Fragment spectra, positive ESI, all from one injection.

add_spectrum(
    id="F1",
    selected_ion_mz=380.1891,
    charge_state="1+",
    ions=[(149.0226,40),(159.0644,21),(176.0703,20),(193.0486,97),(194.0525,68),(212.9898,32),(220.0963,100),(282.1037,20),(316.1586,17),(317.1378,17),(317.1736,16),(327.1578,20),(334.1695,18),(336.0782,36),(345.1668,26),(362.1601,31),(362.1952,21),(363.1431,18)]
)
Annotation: The ion is C16H30NO9+. This ion alone may not settle the call. Retention 532 s.

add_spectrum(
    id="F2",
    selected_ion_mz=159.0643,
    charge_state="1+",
    ions=[(57.0331,10,"C3H5O+"),(61.0280,2,"C2H5O2+ (C5H6O2 lost)"),(99.0434,1,"C5H7O2+ (C2H4O2 lost)"),(101.0227,1,"C4H5O3+ (C3H6O lost)"),(105.0691,1),(117.0541,8,"C5H9O3+ (C2H2O lost)"),(117.0693,2),(128.9499,1),(131.0484,1),(131.0852,6),(135.9450,1),(144.0568,1),(146.9606,2),(153.9556,1),(159.0648,100,"precursor")]
)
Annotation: Best ion formula, uncertain: C7H11O4+. Estimated probability 0.77. Retention 532 s.
Chance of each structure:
- Glyceryl diacetate, CC(=O)OCC(CO)OC(C)=O as [M+H-H2O]+ (7%)
- 2-acetyloxyprop-1-enyl acetate, CC(=O)OC=C(C)OC(C)=O as [M+H]+ (5%)
- (3-acetyloxy-2-hydroxypropyl) acetate, CC(=O)OCC(O)COC(C)=O as [M+H-H2O]+ (4%)
- none of these (84%)

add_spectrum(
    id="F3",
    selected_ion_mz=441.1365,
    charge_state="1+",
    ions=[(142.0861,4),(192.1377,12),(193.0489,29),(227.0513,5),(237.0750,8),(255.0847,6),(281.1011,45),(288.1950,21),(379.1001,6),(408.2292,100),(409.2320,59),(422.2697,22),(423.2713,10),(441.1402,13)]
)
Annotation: The ion is C20H25O11+. This scan alone may not settle the call. Retention 533 s.

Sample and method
Source given for the study: environmental samples
Acquired on: LTQ Orbitrap Elite
Extract: solid phase extraction, PPL 200 mg
Material: bulk seawater dissolved organic matter
Project: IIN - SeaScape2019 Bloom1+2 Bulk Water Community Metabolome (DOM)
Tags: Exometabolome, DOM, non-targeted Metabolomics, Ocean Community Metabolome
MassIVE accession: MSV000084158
